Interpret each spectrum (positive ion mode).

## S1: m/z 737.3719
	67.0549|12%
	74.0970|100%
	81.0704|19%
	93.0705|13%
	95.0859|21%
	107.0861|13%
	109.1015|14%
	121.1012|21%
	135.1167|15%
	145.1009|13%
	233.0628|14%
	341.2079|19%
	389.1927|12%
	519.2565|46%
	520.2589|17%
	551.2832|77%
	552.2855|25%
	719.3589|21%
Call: By mass alone: 109.1015 C8H13+, 107.0861 C8H11+, 95.0859 C7H11+, 81.0704 C6H9+. Observed at 6.9 min.

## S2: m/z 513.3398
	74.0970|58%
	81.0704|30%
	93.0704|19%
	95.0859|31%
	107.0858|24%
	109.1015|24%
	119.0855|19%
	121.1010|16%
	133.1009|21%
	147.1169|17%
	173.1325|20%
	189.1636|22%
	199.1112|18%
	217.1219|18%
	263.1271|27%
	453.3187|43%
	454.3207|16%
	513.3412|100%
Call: Neutral losses: C2H4O2 to 453.3187. By mass alone: 173.1325 C13H17+, 119.0855 C9H11+, 109.1015 C8H13+, 107.0858 C8H11+, 95.0859 C7H11+, 93.0704 C7H9+, 81.0704 C6H9+. Observed at 6.9 min.

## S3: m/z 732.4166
	57.0706|13% (C4H9+)
	74.0970|100% (C4H12N+)
	81.0703|20% (C6H9+)
	93.0704|22% (C7H9+)
	95.0859|28% (C7H11+)
	105.0702|14% (C8H9+)
	107.0858|26% (C8H11+)
	109.1014|16% (C8H13+)
	119.0858|14% (C9H11+)
	121.0649|17% (C8H9O+)
	121.1014|21%
	131.0854|13%
	133.1011|16%
	135.1167|14%
	145.1010|14%
	525.3171|13%
	701.3537|15%
	703.3649|34%
Call: Best ion formula, uncertain: C36H62NO14+. This ion alone may not settle the call. Observed at 6.9 min.

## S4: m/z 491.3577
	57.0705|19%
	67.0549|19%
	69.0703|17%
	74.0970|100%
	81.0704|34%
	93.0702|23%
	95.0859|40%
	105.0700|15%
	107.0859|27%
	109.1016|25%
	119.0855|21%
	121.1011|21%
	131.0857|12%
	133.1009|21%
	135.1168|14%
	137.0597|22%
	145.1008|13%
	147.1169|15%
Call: By mass alone: 137.0597 C8H9O2+, 119.0855 C9H11+, 109.1016 C8H13+, 107.0859 C8H11+, 105.0700 C8H9+, 95.0859 C7H11+, 93.0702 C7H9+, 81.0704 C6H9+, 74.0970 C4H12N+, 69.0703 C5H9+. Observed at 6.9 min.

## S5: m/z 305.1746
	69.0705|17% (C5H9+)
	81.0705|37% (C6H9+)
	93.0704|26% (C7H9+)
	95.0860|32% (C7H11+)
	105.0702|18% (C8H9+)
	107.0858|48% (C8H11+)
	109.1015|40% (C8H13+)
	121.1013|32%
	123.0442|100% (C7H7O2+)
	123.1169|26%
	133.1012|23%
	147.1168|25%
	151.1117|24% (C10H15O+)
	227.1430|29% (C16H19O+ (loss of C2H6O3))
	245.1537|58% (C16H21O2+ (loss of C2H4O2))
	257.2260|53%
	287.2365|24%
	305.1729|21% (precursor)
Call: Best ion formula, uncertain: C18H25O4+. Observed at 6.9 min.

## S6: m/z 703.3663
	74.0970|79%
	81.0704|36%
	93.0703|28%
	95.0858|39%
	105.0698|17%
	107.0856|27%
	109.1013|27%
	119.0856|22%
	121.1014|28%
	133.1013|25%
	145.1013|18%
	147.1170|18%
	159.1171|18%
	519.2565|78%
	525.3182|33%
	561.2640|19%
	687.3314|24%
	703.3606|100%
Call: By mass alone: 119.0856 C9H11+, 109.1013 C8H13+, 107.0856 C8H11+, 105.0698 C8H9+, 95.0858 C7H11+, 93.0703 C7H9+, 81.0704 C6H9+. Observed at 6.9 min.

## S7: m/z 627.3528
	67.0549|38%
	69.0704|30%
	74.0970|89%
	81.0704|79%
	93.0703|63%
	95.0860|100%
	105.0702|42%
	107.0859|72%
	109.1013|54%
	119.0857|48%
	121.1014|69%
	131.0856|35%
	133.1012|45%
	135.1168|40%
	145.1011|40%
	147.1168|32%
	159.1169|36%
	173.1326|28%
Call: By mass alone: 173.1326 C13H17+, 119.0857 C9H11+, 109.1013 C8H13+, 107.0859 C8H11+, 105.0702 C8H9+, 95.0860 C7H11+, 93.0703 C7H9+, 81.0704 C6H9+, 69.0704 C5H9+. Observed at 7.0 min.

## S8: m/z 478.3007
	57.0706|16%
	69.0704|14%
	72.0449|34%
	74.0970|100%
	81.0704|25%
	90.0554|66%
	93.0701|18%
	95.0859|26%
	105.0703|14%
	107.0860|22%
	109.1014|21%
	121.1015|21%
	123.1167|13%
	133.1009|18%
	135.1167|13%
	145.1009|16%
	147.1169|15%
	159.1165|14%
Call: By mass alone: 109.1014 C8H13+, 107.0860 C8H11+, 105.0703 C8H9+, 95.0859 C7H11+, 93.0701 C7H9+, 90.0554 C3H8NO2+, 81.0704 C6H9+, 72.0449 C3H6NO+, 69.0704 C5H9+. Observed at 7.0 min.

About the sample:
Source given for the study: environmental samples
MS platform: Q Exactive HF
Preparation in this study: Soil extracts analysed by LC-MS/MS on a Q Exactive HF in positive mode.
Setting: forest
Material: forest soil
Method: positive mode LC-MS/MS, Q Exactive HF
Data set: Tuebingen Forest Soil Meta-Metabolome
